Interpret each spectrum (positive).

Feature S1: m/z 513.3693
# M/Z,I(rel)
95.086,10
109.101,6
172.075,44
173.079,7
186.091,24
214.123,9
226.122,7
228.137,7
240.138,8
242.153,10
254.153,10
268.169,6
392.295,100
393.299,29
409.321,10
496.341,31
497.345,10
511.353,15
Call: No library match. Ranked ion formulas (unconfirmed): C31H49N2O4+ (score 0.72, explains 97%). Under C31H49N2O4+: main product ions: 496.341 C31H46NO4+, 409.321 C27H41N2O+, 392.295 C27H38NO+, 268.169 C18H22NO+, 254.153 C17H20NO+, 242.153 C16H20NO+, 240.138 C16H18NO+, 228.137 C15H18NO+, 226.122 C15H16NO+, 214.123 C14H16NO+, 186.091 C12H12NO+, 172.075 C11H10NO+, 109.101 C8H13+, 95.086 C7H11+. Precursor loses NH3 to 496.341. Observed at 7.8 min.

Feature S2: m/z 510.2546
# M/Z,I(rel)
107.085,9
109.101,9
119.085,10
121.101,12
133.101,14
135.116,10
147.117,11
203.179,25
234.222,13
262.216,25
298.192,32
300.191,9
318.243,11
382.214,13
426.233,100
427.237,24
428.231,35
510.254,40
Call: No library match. Formula: undetermined. By mass alone: 147.117 C11H15+, 133.101 C10H13+, 119.085 C9H11+, 109.101 C8H13+, 107.085 C8H11+. Observed at 8.8 min.

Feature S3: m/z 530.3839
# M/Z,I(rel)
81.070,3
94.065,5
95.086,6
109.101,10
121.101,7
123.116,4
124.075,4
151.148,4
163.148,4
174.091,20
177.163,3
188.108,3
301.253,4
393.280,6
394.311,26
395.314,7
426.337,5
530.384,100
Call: C32H52NO5+; most likely C32H51NO5 as [M+H]+. No structure assigned. Estimated probability 0.81. Observed at 8.3 min.
Fragment ions: 530.384 precursor; 426.337 C28H44NO2+; 394.311 C27H40NO+; 301.253 C21H33O+; 188.108 C12H14NO+; 177.163 C13H21+; 174.091 C11H12NO+; 163.148 C12H19+; 124.075 C7H10NO+; 109.101 C8H13+; 95.086 C7H11+; 94.065 C6H8N+; 81.070 C6H9+
Possible structures for C32H51NO5 [M+H]+ (probability): CCC1(C)CCCC2(C)C1CCC1(C)C2CC(OC(=O)CC(C)O)C2(C)C3=C(C(C)NC3=O)C(OC)CC12 (in silico) (0.10); none of these (0.90)

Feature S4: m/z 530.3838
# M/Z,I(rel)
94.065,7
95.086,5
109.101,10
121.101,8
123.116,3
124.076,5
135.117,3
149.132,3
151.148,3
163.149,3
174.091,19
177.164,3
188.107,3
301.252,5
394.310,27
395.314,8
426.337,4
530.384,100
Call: C32H52NO5+; most likely C32H51NO5 as [M+H]+. No structure assigned. Estimated probability 0.81. Observed at 8.4 min.
Fragment ions: 530.384 precursor; 426.337 C28H44NO2+; 394.310 C27H40NO+; 301.252 C21H33O+; 188.107 C12H14NO+; 177.164 C13H21+; 174.091 C11H12NO+; 163.149 C12H19+; 149.132 C11H17+; 124.076 C7H10NO+; 109.101 C8H13+; 95.086 C7H11+; 94.065 C6H8N+
Possible structures for C32H51NO5 [M+H]+ (probability): CCC1(C)CCCC2(C)C1CCC1(C)C2CC(OC(=O)CC(C)O)C2(C)C3=C(C(C)NC3=O)C(OC)CC12 (in silico) (0.10); none of these (0.90)

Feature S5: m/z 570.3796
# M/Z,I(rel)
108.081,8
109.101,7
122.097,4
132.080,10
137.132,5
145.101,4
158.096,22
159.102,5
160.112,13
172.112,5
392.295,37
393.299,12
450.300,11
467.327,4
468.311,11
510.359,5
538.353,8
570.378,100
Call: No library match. Ranked ion formulas (unconfirmed): C34H52NO6+ (score 0.50, explains 96%). Precursor loses CH4O to 538.353, C2H4O2 to 510.359. By mass alone: 172.112 C12H14N+, 160.112 C11H14N+, 158.096 C11H12N+, 145.101 C11H13+, 132.080 C9H10N+, 122.097 C8H12N+, 109.101 C8H13+, 108.081 C7H10N+. Observed at 8.1 min.

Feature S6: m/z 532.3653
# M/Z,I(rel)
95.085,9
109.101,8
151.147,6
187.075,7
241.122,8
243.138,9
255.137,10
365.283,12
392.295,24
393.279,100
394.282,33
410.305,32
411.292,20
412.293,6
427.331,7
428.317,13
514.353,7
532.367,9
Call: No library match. Formula: undetermined. By mass alone: 109.101 C8H13+, 95.085 C7H11+. Observed at 8.2 min.

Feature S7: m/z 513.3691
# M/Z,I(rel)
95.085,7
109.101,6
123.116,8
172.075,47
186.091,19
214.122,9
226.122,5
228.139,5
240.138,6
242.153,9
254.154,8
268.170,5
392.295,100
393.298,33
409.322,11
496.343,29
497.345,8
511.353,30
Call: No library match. Ranked ion formulas (unconfirmed): C31H49N2O4+ (score 0.77, explains 100%). Under C31H49N2O4+: peaks explained: 496.343 C31H46NO4+, 409.322 C27H41N2O+, 392.295 C27H38NO+, 268.170 C18H22NO+, 254.154 C17H20NO+, 242.153 C16H20NO+, 240.138 C16H18NO+, 228.139 C15H18NO+, 226.122 C15H16NO+, 214.122 C14H16NO+, 186.091 C12H12NO+, 172.075 C11H10NO+, 109.101 C8H13+, 95.085 C7H11+. Precursor loses NH3 to 496.343. Observed at 7.8 min.

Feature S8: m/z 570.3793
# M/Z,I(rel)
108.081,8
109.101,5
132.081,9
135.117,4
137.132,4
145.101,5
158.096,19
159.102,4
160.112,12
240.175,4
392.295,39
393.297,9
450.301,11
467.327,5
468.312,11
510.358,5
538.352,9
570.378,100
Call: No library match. Ranked ion formulas (unconfirmed): C34H52NO6+ (score 0.57, explains 96%). Under C34H52NO6+: peaks explained: 538.352 C33H48NO5+, 510.358 C32H48NO4+, 468.312 C29H42NO4+, 450.301 C29H40NO3+, 392.295 C27H38NO+, 240.175 C17H22N+, 160.112 C11H14N+, 158.096 C11H12N+, 145.101 C11H13+, 132.081 C9H10N+, 109.101 C8H13+, 108.081 C7H10N+. Precursor loses CH4O to 538.352, C2H4O2 to 510.358. Observed at 8.0 min.

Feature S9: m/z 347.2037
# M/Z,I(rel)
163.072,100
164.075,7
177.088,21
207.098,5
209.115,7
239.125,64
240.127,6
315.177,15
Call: Tentatively COCNc1nc(N(COC)COC)nc(N(COC)COC)n1 (C13H26N6O5, [M+H]+). Class: Triazines. Estimated probability 0.69. Observed at 5.9 min.
Fragment ions: 315.177 C12H23N6O4+ (loss of CH4O); 207.098 C7H15N2O5+; 163.072 C6H7N6+
Possible structures for C13H26N6O5 [M+H]+ (probability): COCNc1nc(N(COC)COC)nc(N(COC)COC)n1 (0.69); none of these (0.31)

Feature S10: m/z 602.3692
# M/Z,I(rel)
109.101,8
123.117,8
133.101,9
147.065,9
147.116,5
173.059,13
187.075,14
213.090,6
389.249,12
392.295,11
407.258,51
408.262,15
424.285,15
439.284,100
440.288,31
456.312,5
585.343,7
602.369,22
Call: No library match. Ranked ion formulas (unconfirmed): C34H52NO8+ (score 0.56, explains 97%). Under C34H52NO8+: fragments: 585.343 C34H49O8+, 456.312 C28H42NO4+, 439.284 C28H39O4+, 424.285 C27H38NO3+, 407.258 C27H35O3+, 392.295 C27H38NO+, 389.249 C20H37O7+, 213.090 C14H13O2+, 187.075 C12H11O2+, 173.059 C11H9O2+, 147.116 C11H15+, 147.065 C6H11O4+, 133.101 C10H13+, 109.101 C8H13+. Observed at 8.4 min.

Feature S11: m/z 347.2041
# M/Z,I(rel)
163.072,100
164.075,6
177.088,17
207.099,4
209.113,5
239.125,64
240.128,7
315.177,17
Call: Tentatively COCNc1nc(N(COC)COC)nc(N(COC)COC)n1 (C13H26N6O5, [M+H]+). Class: Triazines. Estimated probability 0.69. Observed at 5.9 min.
Fragment ions: 315.177 C12H23N6O4+ (loss of CH4O); 209.113 C7H17N2O5+; 177.088 C7H9N6+; 163.072 C6H7N6+
Possible structures for C13H26N6O5 [M+H]+ (probability): COCNc1nc(N(COC)COC)nc(N(COC)COC)n1 (0.69); none of these (0.31)

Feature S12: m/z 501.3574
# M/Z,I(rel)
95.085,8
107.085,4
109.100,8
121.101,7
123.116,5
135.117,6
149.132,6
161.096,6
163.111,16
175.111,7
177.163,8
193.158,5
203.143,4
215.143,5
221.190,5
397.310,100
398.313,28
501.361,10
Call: C31H49O5+; most likely C31H48O5 as [M+H]+. No structure assigned. Estimated probability 0.83. Observed at 8.8 min.
Fragment ions: 501.361 precursor; 397.310 C27H41O2+; 221.190 C15H25O+; 215.143 C15H19O+; 203.143 C14H19O+; 193.158 C13H21O+; 177.163 C13H21+; 175.111 C12H15O+; 163.111 C11H15O+; 161.096 C11H13O+; 149.132 C11H17+; 109.100 C8H13+; 107.085 C8H11+; 95.085 C7H11+

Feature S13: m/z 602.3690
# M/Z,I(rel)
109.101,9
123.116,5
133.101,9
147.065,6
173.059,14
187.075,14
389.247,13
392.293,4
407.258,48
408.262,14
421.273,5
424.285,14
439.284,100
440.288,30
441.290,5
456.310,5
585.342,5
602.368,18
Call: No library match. Ranked ion formulas (unconfirmed): C34H52NO8+ (score 0.51, explains 95%). Under C34H52NO8+: fragment formulas: 585.342 C34H49O8+, 456.310 C28H42NO4+, 439.284 C28H39O4+, 424.285 C27H38NO3+, 421.273 C28H37O3+, 407.258 C27H35O3+, 392.293 C27H38NO+, 187.075 C12H11O2+, 173.059 C11H9O2+, 147.065 C6H11O4+, 133.101 C10H13+, 109.101 C8H13+. Observed at 8.4 min.

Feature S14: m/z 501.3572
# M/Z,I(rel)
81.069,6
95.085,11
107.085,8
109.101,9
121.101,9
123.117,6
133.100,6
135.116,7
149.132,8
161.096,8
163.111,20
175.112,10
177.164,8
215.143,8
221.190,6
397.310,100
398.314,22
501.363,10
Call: C31H49O5+; most likely C31H48O5 as [M+H]+. No structure assigned. Estimated probability 0.83. Observed at 8.8 min.
Fragment ions: 397.310 C27H41O2+; 221.190 C15H25O+; 215.143 C15H19O+; 177.164 C13H21+; 175.112 C12H15O+; 163.111 C11H15O+; 161.096 C11H13O+; 149.132 C11H17+; 133.100 C10H13+; 109.101 C8H13+; 107.085 C8H11+; 95.085 C7H11+; 81.069 C6H9+

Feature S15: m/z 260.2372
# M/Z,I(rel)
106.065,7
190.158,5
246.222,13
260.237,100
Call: C18H30N+; most likely C18H29N as [M+H]+. No structure assigned. Estimated probability 0.88. Observed at 7.9 min.
Fragment ions: 260.237 precursor; 246.222 C17H28N+ (loss of CH2); 190.158 C13H20N+ (loss of C5H10); 106.065 C7H8N+
Possible structures (probability): 1-azoniabicyclo[13.3.1]nonadeca-1(18),15(19),16-triene, c1cc2c[n+](c1)CCCCCCCCCCCCC2 as [M]+ (0.11); C=C(CCc1ccc(NC(C)(C)CC)cc1)C(C)C as [M+H]+ (0.04); none of these (0.85)

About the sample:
Organism or sample type: Mycale (sponge)
Method: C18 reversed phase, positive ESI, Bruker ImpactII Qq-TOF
Material: frozen sponge tissue
Extract: dichloromethane-methanol (1:1)
Setting: Solomon Islands
Project: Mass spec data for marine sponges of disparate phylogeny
Tags: Marine sponge, Natural products
Accession: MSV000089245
